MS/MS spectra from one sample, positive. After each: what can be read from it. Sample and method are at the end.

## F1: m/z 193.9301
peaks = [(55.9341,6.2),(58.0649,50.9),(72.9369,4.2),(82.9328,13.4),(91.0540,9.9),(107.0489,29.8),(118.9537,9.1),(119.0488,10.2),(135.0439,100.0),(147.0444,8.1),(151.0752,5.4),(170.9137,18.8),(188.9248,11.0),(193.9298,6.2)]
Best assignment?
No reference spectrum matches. No confident formula. Elutes at 1.1 min.

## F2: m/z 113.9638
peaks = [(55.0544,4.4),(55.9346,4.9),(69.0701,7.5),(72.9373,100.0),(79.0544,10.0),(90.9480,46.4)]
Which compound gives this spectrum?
Probably not a sample metabolite as such: iron adduct ion, FeC2H4NO+. Estimated probability 0.97. Elutes at 1.1 min.

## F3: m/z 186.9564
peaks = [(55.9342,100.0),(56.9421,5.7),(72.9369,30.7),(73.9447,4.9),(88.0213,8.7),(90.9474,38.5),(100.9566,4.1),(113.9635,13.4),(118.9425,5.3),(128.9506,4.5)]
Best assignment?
Likely inorganic or metal-containing ion. Estimated probability 0.80. Elutes at 1.1 min.

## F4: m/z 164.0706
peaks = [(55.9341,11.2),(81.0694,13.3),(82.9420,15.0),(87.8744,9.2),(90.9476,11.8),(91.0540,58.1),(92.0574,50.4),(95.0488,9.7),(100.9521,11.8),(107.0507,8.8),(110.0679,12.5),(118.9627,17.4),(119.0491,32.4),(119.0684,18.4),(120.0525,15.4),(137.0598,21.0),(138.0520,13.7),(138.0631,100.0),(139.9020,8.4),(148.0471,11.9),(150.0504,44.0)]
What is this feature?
The ion is C9H10NO2+. Much of the strong signal is not assigned to this ion. Elutes at 1.2 min.

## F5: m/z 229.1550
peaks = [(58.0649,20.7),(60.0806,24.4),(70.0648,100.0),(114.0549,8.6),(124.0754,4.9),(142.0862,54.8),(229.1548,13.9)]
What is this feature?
Tentatively Tmap, CC(C(=O)N1CCCC1C(=O)[O-])[N+](C)(C)C (C11H21N2O3, [M]+). Estimated probability 0.69. Elutes at 1.2 min.
Structure candidates for C11H20N2O3 [M]+, most likely first: Tmap, CC(C(=O)N1CCCC1C(=O)[O-])[N+](C)(C)C: 69%; other: 31%

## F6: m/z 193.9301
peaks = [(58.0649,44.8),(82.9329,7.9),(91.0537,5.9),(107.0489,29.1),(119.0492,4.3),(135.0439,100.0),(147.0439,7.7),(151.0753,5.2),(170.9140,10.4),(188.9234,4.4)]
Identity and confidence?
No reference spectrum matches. No confident formula. Elutes at 1.2 min.

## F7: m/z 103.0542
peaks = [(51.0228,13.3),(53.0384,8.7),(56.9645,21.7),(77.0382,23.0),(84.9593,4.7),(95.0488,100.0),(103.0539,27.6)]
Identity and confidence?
The ion is C8H7+. Much of the strong signal is not assigned to this ion. Elutes at 1.2 min.

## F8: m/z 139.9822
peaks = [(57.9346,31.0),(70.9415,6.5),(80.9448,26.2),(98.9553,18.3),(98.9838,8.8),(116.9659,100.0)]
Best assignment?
Likely inorganic or metal-containing ion. Estimated probability 0.80. Elutes at 1.2 min.

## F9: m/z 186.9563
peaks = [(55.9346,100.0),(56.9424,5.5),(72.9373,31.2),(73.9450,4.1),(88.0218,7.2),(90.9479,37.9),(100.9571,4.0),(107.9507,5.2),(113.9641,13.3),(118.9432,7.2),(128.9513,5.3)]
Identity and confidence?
Likely inorganic or metal-containing ion. Estimated probability 0.80. Elutes at 1.2 min.

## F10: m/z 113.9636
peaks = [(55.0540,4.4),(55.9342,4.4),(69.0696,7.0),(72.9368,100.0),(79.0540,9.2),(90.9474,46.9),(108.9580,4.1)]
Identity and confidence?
Probably not a sample metabolite as such: iron adduct ion, FeC2H4NO+. Estimated probability 0.97. Elutes at 1.2 min.

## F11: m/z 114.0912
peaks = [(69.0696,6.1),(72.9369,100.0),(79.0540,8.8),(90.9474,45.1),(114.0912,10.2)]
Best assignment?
Ion formula probably C6H12NO+. Much of the strong signal is not assigned to this ion. Elutes at 1.2 min.

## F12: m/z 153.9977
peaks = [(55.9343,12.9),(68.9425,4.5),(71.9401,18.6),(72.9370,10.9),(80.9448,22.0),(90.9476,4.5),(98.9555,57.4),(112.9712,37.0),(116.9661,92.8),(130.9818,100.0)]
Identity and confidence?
Likely inorganic or metal-containing ion. Estimated probability 0.80. Elutes at 1.2 min.

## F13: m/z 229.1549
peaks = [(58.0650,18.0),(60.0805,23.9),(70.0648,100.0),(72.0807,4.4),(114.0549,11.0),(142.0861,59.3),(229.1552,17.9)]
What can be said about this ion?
Tentatively Tmap, CC(C(=O)N1CCCC1C(=O)[O-])[N+](C)(C)C (C11H21N2O3, [M]+). Estimated probability 0.68. Elutes at 1.2 min.
Structure candidates for C11H20N2O3 [M]+, most likely first: Tmap, CC(C(=O)N1CCCC1C(=O)[O-])[N+](C)(C)C: 68%; other: 32%

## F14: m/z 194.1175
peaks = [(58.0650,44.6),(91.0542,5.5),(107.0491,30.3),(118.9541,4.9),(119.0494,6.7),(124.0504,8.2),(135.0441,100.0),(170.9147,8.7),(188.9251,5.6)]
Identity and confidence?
Fragments: 135.0441 C8H7O2+, 119.0494 C8H7O+, 107.0491 C7H7O+, 58.0650 C3H8N+. Tentatively (4-carboxyphenyl)methyl-trimethylazanium, C[N+](C)(C)Cc1ccc(C(=O)O)cc1 or a related isomer (C11H16NO2, [M]+). Estimated probability 0.52. Elutes at 1.2 min.
Structure candidates for C11H16NO2 [M]+, most likely first: (4-carboxyphenyl)methyl-trimethylazanium, C[N+](C)(C)Cc1ccc(C(=O)O)cc1: 34%; (3-carboxyphenyl)methyl-trimethylazanium, C[N+](C)(C)Cc1cccc(C(=O)O)c1: 6%; other: 60%

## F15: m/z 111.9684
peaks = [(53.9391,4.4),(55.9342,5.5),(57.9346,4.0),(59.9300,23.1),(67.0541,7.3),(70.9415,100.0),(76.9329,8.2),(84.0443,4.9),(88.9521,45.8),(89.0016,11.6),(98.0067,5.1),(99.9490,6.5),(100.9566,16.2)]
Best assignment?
Likely inorganic or metal-containing ion. Estimated probability 0.80. Elutes at 1.2 min.

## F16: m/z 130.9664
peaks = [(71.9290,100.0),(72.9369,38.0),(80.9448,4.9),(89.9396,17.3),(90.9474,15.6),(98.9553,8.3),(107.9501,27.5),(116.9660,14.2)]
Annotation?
Likely inorganic or metal-containing ion. Estimated probability 0.80. Elutes at 1.3 min.

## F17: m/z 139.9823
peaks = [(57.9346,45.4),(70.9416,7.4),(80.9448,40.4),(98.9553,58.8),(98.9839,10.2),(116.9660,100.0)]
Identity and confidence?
Likely inorganic or metal-containing ion. Estimated probability 0.80. Elutes at 1.3 min.

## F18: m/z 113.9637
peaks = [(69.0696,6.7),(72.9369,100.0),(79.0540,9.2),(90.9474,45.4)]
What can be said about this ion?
Probably not a sample metabolite as such: iron adduct ion, FeC2H4NO+. Estimated probability 0.97. Elutes at 1.3 min.

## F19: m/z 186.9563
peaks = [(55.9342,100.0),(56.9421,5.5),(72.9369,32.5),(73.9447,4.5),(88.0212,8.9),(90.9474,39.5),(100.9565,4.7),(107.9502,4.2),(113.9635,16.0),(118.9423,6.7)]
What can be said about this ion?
Likely inorganic or metal-containing ion. Estimated probability 0.80. Elutes at 1.3 min.

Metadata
Organism or sample type: Piper
Instrument: Orbitrap ID-X
Preparation in this study: Leaf tissue extracted with ethanol/water (75:25); LC-HRMS on Orbitrap ID-X, dd-MS2 acquisition, 1 uL injection.
Sample: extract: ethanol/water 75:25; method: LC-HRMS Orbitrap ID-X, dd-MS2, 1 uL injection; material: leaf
Dataset: Piper Plants LC-HRMS Screening
